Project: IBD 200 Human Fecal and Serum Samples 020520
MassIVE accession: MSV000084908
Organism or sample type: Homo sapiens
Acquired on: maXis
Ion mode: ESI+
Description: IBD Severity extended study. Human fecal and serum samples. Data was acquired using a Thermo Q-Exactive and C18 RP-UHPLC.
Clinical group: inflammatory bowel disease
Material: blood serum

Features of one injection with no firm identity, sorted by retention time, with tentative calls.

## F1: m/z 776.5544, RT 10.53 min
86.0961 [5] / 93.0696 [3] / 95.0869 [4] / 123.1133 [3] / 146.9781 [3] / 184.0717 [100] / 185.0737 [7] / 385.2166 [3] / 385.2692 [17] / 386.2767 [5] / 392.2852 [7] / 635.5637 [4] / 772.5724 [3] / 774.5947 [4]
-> Composition C45H79NO7P+; not identified further.

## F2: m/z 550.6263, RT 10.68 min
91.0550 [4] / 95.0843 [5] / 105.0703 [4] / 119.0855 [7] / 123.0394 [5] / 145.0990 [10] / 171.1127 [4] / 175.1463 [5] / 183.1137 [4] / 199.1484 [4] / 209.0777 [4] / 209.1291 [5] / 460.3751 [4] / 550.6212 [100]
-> Small ions: 105.0703 C8H9+, 91.0550 C7H7+.

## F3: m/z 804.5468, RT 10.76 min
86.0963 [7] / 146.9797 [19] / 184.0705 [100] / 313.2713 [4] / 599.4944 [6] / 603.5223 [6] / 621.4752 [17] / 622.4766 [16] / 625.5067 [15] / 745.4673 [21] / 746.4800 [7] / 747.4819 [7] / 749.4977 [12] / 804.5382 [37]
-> Tentative composition C46H79NO8P+. A better scan would help confirm this.

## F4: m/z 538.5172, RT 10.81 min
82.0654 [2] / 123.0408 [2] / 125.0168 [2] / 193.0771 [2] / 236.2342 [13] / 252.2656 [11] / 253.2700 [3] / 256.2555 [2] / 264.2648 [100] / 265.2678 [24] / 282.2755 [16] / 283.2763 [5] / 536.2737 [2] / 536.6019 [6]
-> Composition C34H68NO3+; not identified further. A better scan would help confirm this. Some main peaks are unassigned, so the spectrum may be mixed.

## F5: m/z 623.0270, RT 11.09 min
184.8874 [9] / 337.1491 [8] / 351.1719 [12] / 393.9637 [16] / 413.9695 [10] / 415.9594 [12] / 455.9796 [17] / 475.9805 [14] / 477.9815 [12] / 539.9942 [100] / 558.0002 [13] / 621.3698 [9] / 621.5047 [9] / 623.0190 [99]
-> Likely inorganic or metal-containing ion. A better scan would help confirm this. (p = 0.76)

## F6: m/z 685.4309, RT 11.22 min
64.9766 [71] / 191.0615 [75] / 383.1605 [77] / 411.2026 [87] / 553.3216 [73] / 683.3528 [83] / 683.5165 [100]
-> Tentative composition C42H63NaO4P+. This ion alone may not settle the call.

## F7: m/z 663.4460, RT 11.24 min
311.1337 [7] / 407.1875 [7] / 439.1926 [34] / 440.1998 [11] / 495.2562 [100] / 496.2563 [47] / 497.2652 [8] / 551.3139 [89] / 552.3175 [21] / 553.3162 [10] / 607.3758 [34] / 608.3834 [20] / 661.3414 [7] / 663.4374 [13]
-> Tentative composition C42H64O4P+. A better scan would help confirm this. Some main peaks are unassigned, so the spectrum may be mixed.

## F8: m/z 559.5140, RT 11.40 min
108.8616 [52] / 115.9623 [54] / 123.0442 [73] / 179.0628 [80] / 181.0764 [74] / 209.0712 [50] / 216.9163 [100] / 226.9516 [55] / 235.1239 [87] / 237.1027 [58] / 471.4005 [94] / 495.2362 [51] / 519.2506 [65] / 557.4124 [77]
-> Composition C34H68N2NaO2+; not identified further. This ion alone may not settle the call.

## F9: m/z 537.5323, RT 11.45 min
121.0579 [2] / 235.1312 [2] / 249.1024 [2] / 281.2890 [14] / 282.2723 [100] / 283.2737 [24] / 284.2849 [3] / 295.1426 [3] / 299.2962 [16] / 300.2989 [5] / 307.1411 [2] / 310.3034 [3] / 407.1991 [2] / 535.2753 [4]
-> Composition C34H69N2O2+; not identified further. A better scan would help confirm this. Some main peaks are unassigned, so the spectrum may be mixed.

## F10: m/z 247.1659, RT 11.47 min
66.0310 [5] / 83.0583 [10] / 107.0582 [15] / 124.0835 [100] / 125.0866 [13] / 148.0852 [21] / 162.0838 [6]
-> Tentative composition C12H19N6+. The call may need more than this one scan. Some main peaks are unassigned, so the spectrum may be mixed.

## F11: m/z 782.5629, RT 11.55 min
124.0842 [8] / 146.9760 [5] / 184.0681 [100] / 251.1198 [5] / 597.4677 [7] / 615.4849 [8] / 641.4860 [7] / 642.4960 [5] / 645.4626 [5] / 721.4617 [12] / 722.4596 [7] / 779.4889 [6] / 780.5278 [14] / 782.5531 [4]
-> Tentative composition C42H82NNaO8P+. Some main peaks are unassigned, so the spectrum may be mixed.

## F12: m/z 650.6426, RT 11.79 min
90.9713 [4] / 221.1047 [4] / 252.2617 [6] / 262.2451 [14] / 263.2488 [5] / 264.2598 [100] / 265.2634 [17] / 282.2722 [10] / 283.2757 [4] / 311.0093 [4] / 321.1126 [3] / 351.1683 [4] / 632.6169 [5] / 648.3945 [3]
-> Composition C42H84NO3+; not identified further. A better scan would help confirm this. Some main peaks are unassigned, so the spectrum may be mixed.

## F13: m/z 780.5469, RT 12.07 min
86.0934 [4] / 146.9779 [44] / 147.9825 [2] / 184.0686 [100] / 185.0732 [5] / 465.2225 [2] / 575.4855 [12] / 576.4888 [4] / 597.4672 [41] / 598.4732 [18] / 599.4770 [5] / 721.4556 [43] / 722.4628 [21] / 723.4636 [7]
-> Tentative composition C44H79NO8P+. Some main peaks are unassigned, so the spectrum may be mixed.

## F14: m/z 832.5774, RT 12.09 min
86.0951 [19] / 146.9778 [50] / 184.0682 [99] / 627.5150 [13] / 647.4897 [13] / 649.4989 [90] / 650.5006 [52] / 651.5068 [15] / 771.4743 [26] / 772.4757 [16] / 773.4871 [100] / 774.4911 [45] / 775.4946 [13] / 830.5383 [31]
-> Tentative composition C46H84NNaO8P+. This ion alone may not settle the call.

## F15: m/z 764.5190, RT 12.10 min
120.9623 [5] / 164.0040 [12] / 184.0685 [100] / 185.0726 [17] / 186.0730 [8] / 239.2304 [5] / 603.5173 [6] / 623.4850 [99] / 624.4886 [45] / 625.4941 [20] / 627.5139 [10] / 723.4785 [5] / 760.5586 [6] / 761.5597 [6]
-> Tentative composition C43H75NO8P+.
